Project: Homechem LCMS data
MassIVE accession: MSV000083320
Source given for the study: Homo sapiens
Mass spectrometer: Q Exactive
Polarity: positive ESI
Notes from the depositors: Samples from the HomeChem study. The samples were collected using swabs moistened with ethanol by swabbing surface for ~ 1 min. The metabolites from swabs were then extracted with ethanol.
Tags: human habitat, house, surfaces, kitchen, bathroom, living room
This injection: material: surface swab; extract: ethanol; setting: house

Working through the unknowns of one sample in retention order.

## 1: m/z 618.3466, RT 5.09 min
strong (>30%): 123.080 [C8H11O+] 125.096 [C8H13O+] 189.112 [C9H17O4+] 227.127 [C12H19O4+] 397.221 [C21H33O7+] 413.216 [C21H33O8+] 583.310 [C30H47O11+ (loss of H2O + NH3)]
medium (5-30%): 79.054 [C6H7+] 81.070 [C6H9+] 83.085 [C6H11+] 95.085 [C7H11+] 97.101 [C7H13+] 107.085 [C8H11+] 141.091 [C8H13O2+] 151.075 [C9H11O2+] 153.091 [C9H13O2+] 169.086 [C9H13O3+] 171.101 [C9H15O3+] 187.096 [C9H15O4+] 243.122 [C12H19O5+] 245.138 [C12H21O5+] 415.232 [C21H35O8+]
Which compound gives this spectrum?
Ion formula probably C30H52NO12+. Another ion of the same compound would help confirm this.

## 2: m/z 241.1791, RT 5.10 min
strong (>30%): 81.070 [C6H9+] 93.070 [C7H9+] 95.085 [C7H11+] 99.044 [C5H7O2+] 107.085 [C8H11+] 121.101 [C9H13+] 133.101 135.117 [C10H15+] 149.132 [C11H17+ (loss of C3H8O3)] 159.117 [C12H15+ (loss of C2H10O3)]
medium (5-30%): 79.054 [C6H7+] 83.085 [C6H11+] 91.054 [C7H7+] 97.065 [C6H9O+] 97.101 [C7H13+] 105.070 [C8H9+] 111.080 [C7H11O+] 117.070 [C9H9+] 131.085 [C10H11+] 135.080 177.127 [C12H17O+ (loss of C2H8O2)] 195.138 [C12H19O2+ (loss of C2H6O)]
What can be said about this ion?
Tentatively the lipid FA 12:2;O ethyl ester (C14H24O3, [M+H]+).

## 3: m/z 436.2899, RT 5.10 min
strong (>30%): 83.085 [C6H11+] 97.101 [C7H13+] 111.080 [C7H11O+] 125.096 [C8H13O+] 139.075 [C8H11O2+] 157.086 [C8H13O3+] 175.096 [C8H15O4+] 189.112 [C9H17O4+] 203.127 [C10H19O4+] 217.143 [C11H21O4+] 355.212 [C19H31O6+ (loss of C2H11NO2)] 401.253 [C21H37O7+ (loss of H2O + NH3)]
medium (5-30%): 93.070 [C7H9+] 107.085 [C8H11+] 129.091 [C7H13O2+] 135.080 [C9H11O+] 153.091 [C9H13O2+] 157.122 [C9H17O2+] 171.101 [C9H15O3+] 201.148 [C11H21O3+] 227.127 [C12H19O4+] 373.222 [C19H33O7+ (loss of C2H9NO)]
What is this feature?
Ion formula probably C21H42NO8+.

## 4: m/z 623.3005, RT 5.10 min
strong (>30%): 209.078 [C9H14NaO4+] 623.301 [C30H48NaO12+ (precursor)]
medium (5-30%): 97.101 [C7H13+] 107.085 [C8H11+] 125.096 [C8H13O+] 211.094 [C9H16NaO4+] 227.128 [C12H19O4+] 435.196 437.214 [C21H34NaO8+]
weak (<5%): 81.070 [C6H9+] 89.059 [C4H9O2+] 95.085 [C7H11+] 109.064 [C7H9O+] 109.100 [C8H13+] 111.080 [C7H11O+] 125.827 133.100 [C10H13+] 149.095 159.116 [C12H15+] 171.101 [C9H15O3+] 189.111 [C9H17O4+] 245.138 [C12H21O5+]
What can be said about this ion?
C30H48NaO12+; most likely C30H48O12 as [M+Na]+. No structure assigned. This scan alone may not settle the call.

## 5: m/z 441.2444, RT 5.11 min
strong (>30%): 441.245 [C21H38NaO8+ (precursor)]
medium (5-30%): 81.070 [C6H9+] 93.069 [C7H9+] 95.085 [C7H11+] 97.101 [C7H13+] 105.070 [C8H9+] 107.085 [C8H11+] 109.101 [C8H13+] 123.080 [C8H11O+] 125.096 [C8H13O+]
weak (<5%): 79.054 [C6H7+] 83.086 [C6H11+] 97.064 [C6H9O+] 99.080 [C6H11O+] 111.080 [C7H11O+] 121.101 [C9H13+] 135.080 [C9H11O+] 141.091 [C8H13O2+] 151.075 [C9H11O2+] 151.112 [C10H15O+] 153.091 [C9H13O2+] 217.142 [C11H21O4+]
What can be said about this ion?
Ion formula probably C21H38NaO8+.

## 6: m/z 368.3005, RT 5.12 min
strong (>30%): 89.060 [C4H9O2+ from *CCOCCO] 133.086 [C6H13O3+ from *CCOCCOCCO] 239.149 [C10H23O6+ from *OCCOCCOCCOCCOCCO]
medium (5-30%): 177.112 [C8H17O4+ from *CCOCCOCCOCCO] 351.272
weak (<5%): 95.086 151.097 195.122 [C8H19O5+ from *OCCOCCOCCOCCO] 276.207 294.214
What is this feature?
Likely 3,6,9,12,15-Pentaoxatricosan-1-ol, CCCCCCCCOCCOCCOCCOCCOCCO (C18H38O6, [M+NH4]+).
Candidates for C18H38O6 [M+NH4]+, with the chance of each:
- 3,6,9,12,15-Pentaoxatricosan-1-ol, CCCCCCCCOCCOCCOCCOCCOCCO (0.71)
- none of these (0.29)

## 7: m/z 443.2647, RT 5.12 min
strong (>30%): 97.101 [C7H13+] 107.085 [C8H11+] 125.096 [C8H13O+] 443.265 [C23H39O8+ (precursor)]
medium (5-30%): 79.054 [C6H7+] 81.070 [C6H9+] 83.086 [C6H11+] 93.070 [C7H9+] 135.080 [C9H11O+] 153.091 [C9H13O2+] 171.101 [C9H15O3+] 189.112 [C9H17O4+] 217.143 [C11H21O4+] 227.127 [C12H19O4+]
weak (<5%): 83.049 91.054 109.101 [C8H13+] 111.080 [C7H11O+] 117.070 143.106 [C8H15O2+] 171.137 [C10H19O2+] 397.221
Best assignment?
Ion formula probably C23H39O8+.

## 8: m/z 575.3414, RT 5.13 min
strong (>30%): 97.101 [C7H13+] 125.096 [C8H13O+] 189.112 [C9H17O4+] 227.127 [C12H19O4+] 387.237 [C20H35O7+]
medium (5-30%): 79.054 [C6H7+] 81.070 [C6H9+] 83.085 [C6H11+] 107.085 [C8H11+] 135.080 [C9H11O+] 143.106 [C8H15O2+] 153.091 [C9H13O2+] 171.101 [C9H15O3+] 245.138 [C12H21O5+] 369.227 [C20H33O6+] 397.222 [C21H33O7+] 415.231 [C21H35O8+] 539.320 [C29H47O9+ (loss of 2 H2O)] 557.330 [C29H49O10+ (loss of H2O)]
weak (<5%): 93.070 [C7H9+] 109.101 [C8H13+] 121.101
What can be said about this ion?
Ion formula probably C29H51O11+.

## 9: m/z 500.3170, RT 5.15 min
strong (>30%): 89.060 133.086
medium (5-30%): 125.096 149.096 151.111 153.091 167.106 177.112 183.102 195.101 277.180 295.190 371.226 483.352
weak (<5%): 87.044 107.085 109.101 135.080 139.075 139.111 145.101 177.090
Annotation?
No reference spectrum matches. Formula: undetermined. By mass alone: 153.091 C9H13O2+, 151.111 C10H15O+, 149.096 C10H13O+, 133.086 C6H13O3+, 125.096 C8H13O+, 89.060 C4H9O2+. Possible markers: 133.086 (polyethylene glycol unit), 89.060 (polyethylene glycol unit).

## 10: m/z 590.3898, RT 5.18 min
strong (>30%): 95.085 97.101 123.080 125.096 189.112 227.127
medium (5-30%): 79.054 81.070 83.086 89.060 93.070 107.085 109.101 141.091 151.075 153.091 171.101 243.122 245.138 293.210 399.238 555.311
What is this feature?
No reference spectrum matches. Candidate ion formulas, none certain: C30H56NO10+ (score 0.66, explains 95%). If C30H56NO10+: main product ions: 399.238 C21H35O7+, 293.210 C18H29O3+, 245.138 C12H21O5+, 243.122 C12H19O5+, 227.127 C12H19O4+, 189.112 C9H17O4+, 171.101 C9H15O3+, 153.091 C9H13O2+, 151.075 C9H11O2+, 141.091 C8H13O2+, 125.096 C8H13O+, 123.080 C8H11O+, 109.101 C8H13+, 107.085 C8H11+, 97.101 C7H13+, 95.085 C7H11+, 93.070 C7H9+, 89.060 C4H9O2+, 83.086 C6H11+, 81.070 C6H9+, 79.054 C6H7+.

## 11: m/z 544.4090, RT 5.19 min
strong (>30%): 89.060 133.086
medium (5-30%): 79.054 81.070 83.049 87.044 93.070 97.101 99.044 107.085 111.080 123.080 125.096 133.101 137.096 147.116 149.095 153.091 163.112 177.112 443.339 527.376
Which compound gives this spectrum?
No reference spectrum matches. Formula: undetermined. By mass alone: 147.116 C11H15+, 137.096 C9H13O+, 133.101 C10H13+, 133.086 C6H13O3+, 125.096 C8H13O+, 123.080 C8H11O+, 107.085 C8H11+, 99.044 C5H7O2+, 97.101 C7H13+, 93.070 C7H9+, 89.060 C4H9O2+, 87.044 C4H7O2+, 83.049 C5H7O+, 81.070 C6H9+, 79.054 C6H7+. Possible markers: 133.086 (polyethylene glycol unit), 89.060 (polyethylene glycol unit).

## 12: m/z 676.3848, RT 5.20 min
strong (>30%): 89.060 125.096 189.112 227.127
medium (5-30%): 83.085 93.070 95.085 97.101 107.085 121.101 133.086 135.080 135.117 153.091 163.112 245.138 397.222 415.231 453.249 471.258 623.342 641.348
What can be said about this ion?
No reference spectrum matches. Candidate ion formulas, none certain: C40H54NO8+ (score 0.20, explains 94%). By mass alone: 163.112 C11H15O+, 135.117 C10H15+, 135.080 C9H11O+, 133.086 C6H13O3+, 125.096 C8H13O+, 121.101 C9H13+, 107.085 C8H11+, 97.101 C7H13+, 95.085 C7H11+, 93.070 C7H9+, 89.060 C4H9O2+, 83.085 C6H11+. Possible markers: 89.060 (polyethylene glycol unit).

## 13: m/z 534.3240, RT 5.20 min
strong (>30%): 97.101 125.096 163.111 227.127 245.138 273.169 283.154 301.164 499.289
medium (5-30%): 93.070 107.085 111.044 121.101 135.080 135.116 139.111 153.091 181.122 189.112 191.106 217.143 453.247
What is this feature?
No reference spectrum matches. Formula: undetermined. By mass alone: 163.111 C11H15O+, 139.111 C9H15O+, 135.116 C10H15+, 135.080 C9H11O+, 125.096 C8H13O+, 121.101 C9H13+, 111.044 C6H7O2+, 107.085 C8H11+, 97.101 C7H13+, 93.070 C7H9+.

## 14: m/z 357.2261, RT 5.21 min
strong (>30%): 83.086 [C6H11+] 85.101 [C6H13+] 97.101 [C7H13+] 113.096 [C7H13O+] 125.096 [C8H13O+] 189.112 [C9H17O4+] 357.226 [C19H33O6+ (precursor)]
medium (5-30%): 79.054 [C6H7+] 81.070 [C6H9+] 93.070 [C7H9+] 95.085 [C7H11+] 107.085 [C8H11+] 109.101 [C8H13+] 111.080 [C7H11O+] 119.085 [C9H11+] 127.112 [C8H15O+] 135.080 [C9H11O+] 171.102 [C9H15O3+] 175.097 [C8H15O4+] 227.128 [C12H19O4+]
weak (<5%): 85.065 [C5H9O+] 121.101 [C9H13+]
What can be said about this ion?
C19H33O6+; most likely C19H32O6 as [M+H]+. No structure assigned. This scan alone may not settle the call.

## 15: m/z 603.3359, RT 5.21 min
strong (>30%): 97.101 [C7H13+] 125.096 [C8H13O+] 189.112 [C9H17O4+] 227.127 [C12H19O4+] 397.221 [C21H33O7+] 415.232 [C21H35O8+]
medium (5-30%): 79.054 [C6H7+] 81.070 [C6H9+] 83.086 [C6H11+] 107.085 [C8H11+] 135.080 [C9H11O+] 153.091 [C9H13O2+] 171.101 [C9H15O3+] 245.138 [C12H21O5+] 379.210 [C21H31O6+] 549.307 567.315 [C30H47O10+ (loss of 2 H2O)] 585.325 [C30H49O11+ (loss of H2O)]
weak (<5%): 93.070 [C7H9+] 109.101 111.080 143.106 [C8H15O2+]
What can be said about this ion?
Ion formula probably C30H51O12+.

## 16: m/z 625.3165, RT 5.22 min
strong (>30%): 625.318 [C30H50NaO12+ (precursor)]
medium (5-30%): 125.096 [C8H13O+] 211.094 [C9H16NaO4+] 227.127 [C12H19O4+] 437.214 [C21H34NaO8+]
weak (<5%): 83.085 [C6H11+] 89.060 97.101 [C7H13+] 107.085 [C8H11+] 109.101 [C8H13+] 119.085 131.930 135.080 [C9H11O+] 153.090 [C9H13O2+] 156.975 165.092 168.878 171.101 [C9H15O3+] 189.112 [C9H17O4+]
What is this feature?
Ion formula probably C30H50NaO12+.

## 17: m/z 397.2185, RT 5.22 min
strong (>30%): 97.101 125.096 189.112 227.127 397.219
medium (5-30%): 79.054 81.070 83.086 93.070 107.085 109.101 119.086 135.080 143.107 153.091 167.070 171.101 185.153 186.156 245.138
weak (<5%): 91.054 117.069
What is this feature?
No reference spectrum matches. Candidate ion formulas, none certain: C19H34NaO7+ (score 0.19, explains 95%). By mass alone: 171.101 C9H15O3+, 153.091 C9H13O2+, 143.107 C8H15O2+, 135.080 C9H11O+, 125.096 C8H13O+, 119.086 C9H11+, 109.101 C8H13+, 107.085 C8H11+, 97.101 C7H13+, 93.070 C7H9+, 83.086 C6H11+, 81.070 C6H9+, 79.054 C6H7+.

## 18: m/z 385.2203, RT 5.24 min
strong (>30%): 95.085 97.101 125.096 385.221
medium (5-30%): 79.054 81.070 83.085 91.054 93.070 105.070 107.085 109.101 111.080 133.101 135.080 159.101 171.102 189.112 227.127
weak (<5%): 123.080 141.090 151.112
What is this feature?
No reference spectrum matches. Candidate ion formulas, none certain: C20H33O7+ (score 0.41, explains 100%). By mass alone: 171.102 C9H15O3+, 159.101 C8H15O3+, 135.080 C9H11O+, 133.101 C10H13+, 125.096 C8H13O+, 111.080 C7H11O+, 109.101 C8H13+, 107.085 C8H11+, 105.070 C8H9+, 97.101 C7H13+, 95.085 C7H11+, 93.070 C7H9+, 91.054 C7H7+, 83.085 C6H11+, 81.070 C6H9+, 79.054 C6H7+.

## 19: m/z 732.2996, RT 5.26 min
strong (>30%): 145.028 [C9H5O2+] 177.054 [C10H9O3+]
medium (5-30%): 117.033 [C8H5O+] 137.059 [C8H9O2+]
weak (<5%): 89.038 89.060 97.101 109.101 117.054 [C5H9O3+] 133.065 149.060 151.075 175.075 189.091 203.106 [C13H15O2+] 227.127 247.059 327.163 555.950
Annotation?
[M+NH4]+ of C40H42O12; best candidate, uncertain: COc1cc(C=CC(=O)OCC(Cc2ccc(O)c(OC)c2)C(COC(=O)C=Cc2ccc(O)c(OC)c2)Cc2ccc(O)c(OC)c2)ccc1O.
Candidates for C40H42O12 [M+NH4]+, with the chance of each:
- COc1cc(C=CC(=O)OCC(Cc2ccc(O)c(OC)c2)C(COC(=O)C=Cc2ccc(O)c(OC)c2)Cc2ccc(O)c(OC)c2)ccc1O (0.64)
- COc1ccc(C=CC(=O)OCC(Cc2ccc(O)c(OC)c2)C(COC(=O)C=Cc2ccc(O)c(OC)c2)Cc2ccc(O)c(OC)c2)cc1O (0.07)
- none of these (0.29)

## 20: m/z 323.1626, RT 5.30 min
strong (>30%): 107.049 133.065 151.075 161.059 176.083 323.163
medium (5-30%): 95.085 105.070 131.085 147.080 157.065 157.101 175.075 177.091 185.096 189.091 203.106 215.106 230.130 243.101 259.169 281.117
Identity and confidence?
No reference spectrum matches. Candidate ion formulas, none certain: C21H23O3+ (score 0.49, explains 100%). By mass alone: 157.101 C12H13+, 131.085 C10H11+, 107.049 C7H7O+, 105.070 C8H9+, 95.085 C7H11+.

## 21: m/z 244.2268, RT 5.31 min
strong (>30%): 95.085 [C7H11+] 227.200 [C14H27O2+ (loss of NH3)] 244.227 [C14H30NO2+ (precursor)]
medium (5-30%): 81.070 [C6H9+] 83.086 [C6H11+] 85.101 [C6H13+] 97.101 [C7H13+] 109.101 [C8H13+] 183.174 [C12H23O+ (loss of C2H7NO)] 226.216 [C14H28NO+ (loss of H2O)] 227.221
weak (<5%): 75.027 109.879
Annotation?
Tentatively N-lauroylethanolamine, CCCCCCCCCCCC(=O)NCCO or a related isomer (C14H29NO2, [M+H]+). Class: Organonitrogen compounds.
Candidates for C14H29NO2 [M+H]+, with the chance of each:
- N-lauroylethanolamine, CCCCCCCCCCCC(=O)NCCO (0.51)
- N-(3-hydroxypropyl)undecanamide, CCCCCCCCCCC(=O)NCCCO (0.11)
- 2-aminoethyl dodecanoate, CCCCCCCCCCCC(=O)OCCN (0.05)
- none of these (0.33)

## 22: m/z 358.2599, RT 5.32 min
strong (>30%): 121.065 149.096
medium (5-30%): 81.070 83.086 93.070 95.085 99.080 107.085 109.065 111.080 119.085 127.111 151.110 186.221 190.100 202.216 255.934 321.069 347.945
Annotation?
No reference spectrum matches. Formula: undetermined. By mass alone: 149.096 C10H13O+, 127.111 C8H15O+, 121.065 C8H9O+, 119.085 C9H11+, 111.080 C7H11O+, 109.065 C7H9O+, 107.085 C8H11+, 99.080 C6H11O+, 95.085 C7H11+, 93.070 C7H9+, 83.086 C6H11+, 81.070 C6H9+.
